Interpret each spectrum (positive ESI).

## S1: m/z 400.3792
101.060 100 C5H9O2+
400.379 56 C24H50NO3+ (precursor)
59.050 18 C3H7O+
59.061 9
144.103 3
91.932 2
Annotation: Tentative composition C24H50NO3+. Estimated probability 0.50. It comes off at 325 s.

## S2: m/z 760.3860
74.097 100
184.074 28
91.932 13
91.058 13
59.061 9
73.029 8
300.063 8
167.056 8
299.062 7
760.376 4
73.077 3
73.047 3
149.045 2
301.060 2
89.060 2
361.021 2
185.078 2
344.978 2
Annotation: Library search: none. Formula: undetermined. Fragments with one fitting formula: 74.097 C4H12N+, 73.029 C3H5O2+, 59.061 C2H7N2+. It comes off at 329 s.

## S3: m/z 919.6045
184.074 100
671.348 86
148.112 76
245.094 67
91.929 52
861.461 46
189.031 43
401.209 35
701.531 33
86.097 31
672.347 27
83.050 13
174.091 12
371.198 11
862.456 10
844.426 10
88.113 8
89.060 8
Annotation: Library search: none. Formula: undetermined. Fragments with one fitting formula: 148.112 C10H14N+, 89.060 C4H9O2+, 88.113 C5H14N+, 86.097 C5H12N+. It comes off at 336 s.

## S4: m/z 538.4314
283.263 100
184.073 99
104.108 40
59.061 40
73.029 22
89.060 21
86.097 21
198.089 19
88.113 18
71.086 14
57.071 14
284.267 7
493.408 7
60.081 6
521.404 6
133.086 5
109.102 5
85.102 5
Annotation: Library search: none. Formula: undetermined. Fragments with one fitting formula: 109.102 C8H13+, 104.108 C5H14NO+, 89.060 C4H9O2+, 88.113 C5H14N+, 86.097 C5H12N+, 73.029 C3H5O2+, 71.086 C5H11+, 60.081 C3H10N+, 59.061 C2H7N2+, 57.071 C4H9+. It comes off at 321 s.

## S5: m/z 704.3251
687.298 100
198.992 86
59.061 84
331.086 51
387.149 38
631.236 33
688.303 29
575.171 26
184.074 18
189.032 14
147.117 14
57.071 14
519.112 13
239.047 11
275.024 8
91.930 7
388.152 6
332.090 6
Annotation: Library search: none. Formula: undetermined. Neutral losses: NH3 to 687.298. Fragments with one fitting formula: 59.061 C2H7N2+, 57.071 C4H9+. It comes off at 334 s.

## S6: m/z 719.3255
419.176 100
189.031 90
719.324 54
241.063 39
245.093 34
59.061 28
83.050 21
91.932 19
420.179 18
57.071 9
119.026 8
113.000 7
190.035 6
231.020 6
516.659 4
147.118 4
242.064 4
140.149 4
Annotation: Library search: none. Formula: undetermined. Fragments with one fitting formula: 59.061 C2H7N2+, 57.071 C4H9+. It comes off at 325 s.

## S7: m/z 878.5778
163.112 100 C11H15O+
415.175 70 C23H27O7+
527.301 58 C31H43O7+
107.050 57 C7H7O+
471.238 52 C27H35O7+
219.174 45 C15H23O+
83.050 30 C5H7O+
149.060 22 C9H9O2+
693.365 20 C40H53O10+
637.302 19 C36H45O10+
731.417 16
184.074 15
675.355 14
528.304 14
581.237 12 C32H37O10+
472.242 12
619.285 12
563.229 12
Annotation: Ion C52H80NO10+, likely [M+NH4]+ of C52H76O10; structure open. Estimated probability 0.76. It comes off at 336 s.

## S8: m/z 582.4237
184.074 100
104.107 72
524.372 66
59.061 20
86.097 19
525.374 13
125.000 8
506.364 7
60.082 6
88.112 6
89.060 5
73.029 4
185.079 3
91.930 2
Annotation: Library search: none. Formula: undetermined. Fragments with one fitting formula: 104.107 C5H14NO+, 88.112 C5H14N+, 86.097 C5H12N+, 60.082 C3H10N+, 59.061 C2H7N2+. It comes off at 335 s.

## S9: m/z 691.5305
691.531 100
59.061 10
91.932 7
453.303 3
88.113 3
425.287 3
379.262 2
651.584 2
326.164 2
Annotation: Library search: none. Formula: undetermined. Fragments with one fitting formula: 88.113 C5H14N+, 59.061 C2H7N2+. It comes off at 320 s.

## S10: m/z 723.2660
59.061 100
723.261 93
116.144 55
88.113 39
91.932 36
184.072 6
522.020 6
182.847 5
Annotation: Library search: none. Formula: undetermined. Fragments with one fitting formula: 116.144 C7H18N+, 88.113 C5H14N+, 59.061 C2H7N2+. It comes off at 326 s.

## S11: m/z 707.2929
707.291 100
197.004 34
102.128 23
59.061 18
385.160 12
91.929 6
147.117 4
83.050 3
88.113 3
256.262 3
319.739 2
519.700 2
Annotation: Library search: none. Formula: undetermined. Fragments with one fitting formula: 147.117 C11H15+, 102.128 C6H16N+, 88.113 C5H14N+, 59.061 C2H7N2+. It comes off at 323 s.

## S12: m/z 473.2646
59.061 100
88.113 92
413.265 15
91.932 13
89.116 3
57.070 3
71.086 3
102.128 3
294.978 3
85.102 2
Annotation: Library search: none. Tentative formulas, best first: C26H37N2O6+, score 0.22. Fragments with one fitting formula: 88.113 C5H14N+, 59.061 C2H7N2+. It comes off at 330 s.

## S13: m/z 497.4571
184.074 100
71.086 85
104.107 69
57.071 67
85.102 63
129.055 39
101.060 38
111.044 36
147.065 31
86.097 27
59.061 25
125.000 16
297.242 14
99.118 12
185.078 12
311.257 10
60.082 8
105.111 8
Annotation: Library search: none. Formula: undetermined. Fragments with one fitting formula: 104.107 C5H14NO+, 99.118 C7H15+, 86.097 C5H12N+, 85.102 C6H13+, 71.086 C5H11+, 60.082 C3H10N+, 59.061 C2H7N2+, 57.071 C4H9+. It comes off at 338 s.

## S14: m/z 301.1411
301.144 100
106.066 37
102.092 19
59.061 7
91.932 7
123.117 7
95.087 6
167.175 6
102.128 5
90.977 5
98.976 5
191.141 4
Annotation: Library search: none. Tentative formulas, best first: C14H17N6O2+, score 0.18. Fragments with one fitting formula: 123.117 C9H15+, 106.066 C7H8N+, 102.128 C6H16N+, 95.087 C7H11+, 59.061 C2H7N2+. It comes off at 337 s.

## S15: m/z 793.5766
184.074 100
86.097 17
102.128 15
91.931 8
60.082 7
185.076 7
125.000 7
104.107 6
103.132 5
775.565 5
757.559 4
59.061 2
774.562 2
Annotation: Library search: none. Formula: undetermined. Fragments with one fitting formula: 104.107 C5H14NO+, 102.128 C6H16N+, 86.097 C5H12N+, 60.082 C3H10N+. It comes off at 329 s.

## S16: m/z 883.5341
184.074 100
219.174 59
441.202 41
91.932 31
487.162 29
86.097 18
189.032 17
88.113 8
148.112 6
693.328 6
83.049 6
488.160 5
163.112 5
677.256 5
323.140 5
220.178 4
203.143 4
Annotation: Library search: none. Formula: undetermined. Fragments with one fitting formula: 88.113 C5H14N+, 86.097 C5H12N+. It comes off at 336 s.

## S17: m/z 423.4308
88.113 100 C5H14N+
423.431 55 C27H55N2O+ (precursor)
84.081 54 C5H10N+
58.066 30 C3H8N+
123.117 28 C9H15+
81.071 6 C6H9+
350.342 5 C23H44NO+ (loss of C4H11N)
284.296 4 C18H38NO+
406.404 3
91.929 2
85.085 2
Annotation: Likely N-(2,2,6,6-tetramethylpiperidin-4-yl)octadecanamide, CCCCCCCCCCCCCCCCCC(=O)NC1CC(C)(C)NC(C)(C)C1 or a close isomer (C27H54N2O, [M+H]+). Estimated probability 0.74. It comes off at 321 s.
Possible structures for C27H54N2O [M+H]+ (probability): N-(2,2,6,6-tetramethylpiperidin-4-yl)octadecanamide, CCCCCCCCCCCCCCCCCC(=O)NC1CC(C)(C)NC(C)(C)C1 (0.74); not listed (0.26)

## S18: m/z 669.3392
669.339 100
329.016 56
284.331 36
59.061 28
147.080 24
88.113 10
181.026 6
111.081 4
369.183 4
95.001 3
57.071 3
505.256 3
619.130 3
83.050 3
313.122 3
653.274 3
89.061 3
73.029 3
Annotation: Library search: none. Formula: undetermined. Fragments with one fitting formula: 89.061 C4H9O2+, 88.113 C5H14N+, 59.061 C2H7N2+, 57.071 C4H9+. It comes off at 319 s.

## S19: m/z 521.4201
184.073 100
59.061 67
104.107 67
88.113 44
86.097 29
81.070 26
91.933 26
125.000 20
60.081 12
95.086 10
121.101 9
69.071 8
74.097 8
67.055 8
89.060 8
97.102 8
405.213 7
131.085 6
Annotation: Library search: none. Formula: undetermined. Fragments with one fitting formula: 121.101 C9H13+, 104.107 C5H14NO+, 97.102 C7H13+, 95.086 C7H11+, 89.060 C4H9O2+, 88.113 C5H14N+, 86.097 C5H12N+, 81.070 C6H9+, 74.097 C4H12N+, 69.071 C5H9+, 67.055 C5H7+, 60.081 C3H10N+, 59.061 C2H7N2+. It comes off at 337 s.

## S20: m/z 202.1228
202.123 100 C13H16NO+ (precursor)
174.091 43 C11H12NO+ (loss of C2H4)
175.095 4
173.083 2
72.081 1
145.088 1
102.092 1
Annotation: [M+H]+ of C13H15NO; best candidate, uncertain: 6-ethoxy-2,4-dimethylquinoline, CCOc1ccc2nc(C)cc(C)c2c1. Estimated probability 0.66. It comes off at 336 s.
Possible structures for C13H15NO [M+H]+ (probability): 6-ethoxy-2,4-dimethylquinoline, CCOc1ccc2nc(C)cc(C)c2c1 (0.66); not listed (0.34)

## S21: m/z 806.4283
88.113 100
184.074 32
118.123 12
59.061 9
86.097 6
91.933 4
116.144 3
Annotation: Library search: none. Formula: undetermined. Fragments with one fitting formula: 118.123 C6H16NO+, 88.113 C5H14N+, 86.097 C5H12N+, 59.061 C2H7N2+. It comes off at 332 s.

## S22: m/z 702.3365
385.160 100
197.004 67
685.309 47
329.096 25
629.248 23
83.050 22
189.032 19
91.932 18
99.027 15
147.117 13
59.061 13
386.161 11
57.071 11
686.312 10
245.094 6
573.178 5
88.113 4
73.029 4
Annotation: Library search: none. Formula: undetermined. Fragments with one fitting formula: 147.117 C11H15+, 59.061 C2H7N2+, 57.071 C4H9+. It comes off at 324 s.

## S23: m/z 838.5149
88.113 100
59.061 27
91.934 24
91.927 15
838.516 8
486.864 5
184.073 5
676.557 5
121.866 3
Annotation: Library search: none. Formula: undetermined. Fragments with one fitting formula: 88.113 C5H14N+, 59.061 C2H7N2+. It comes off at 331 s.

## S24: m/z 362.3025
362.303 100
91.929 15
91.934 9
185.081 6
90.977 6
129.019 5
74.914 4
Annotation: Tentative composition C21H41NNaO2+. This ion alone may not settle the call. It comes off at 317 s.

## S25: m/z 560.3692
104.107 100 C5H14NO+
501.296 53 C24H47NaO7P+ (loss of C3H9N)
560.369 51 C27H56NNaO7P+ (precursor)
146.982 22 C2H5NaO4P+
86.097 21 C5H12N+
88.113 21 C5H14N+
59.061 15
355.321 10 C22H43O3+
502.299 8
71.086 4 C5H11+
91.933 4
105.111 2
95.086 2
Annotation: Probably LPC 19:0, C27H56NO7P, as [M+Na]+. Estimated probability 0.88. It comes off at 334 s.

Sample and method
Sample origin: Homo sapiens
Mass spectrometer: Q-Exactive
Study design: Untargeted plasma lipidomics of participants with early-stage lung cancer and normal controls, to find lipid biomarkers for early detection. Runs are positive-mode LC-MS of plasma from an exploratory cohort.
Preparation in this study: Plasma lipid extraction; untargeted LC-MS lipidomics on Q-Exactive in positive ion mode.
Material: plasma
Clinical group: normal control
Method: positive mode LC-MS, Q-Exactive
Study: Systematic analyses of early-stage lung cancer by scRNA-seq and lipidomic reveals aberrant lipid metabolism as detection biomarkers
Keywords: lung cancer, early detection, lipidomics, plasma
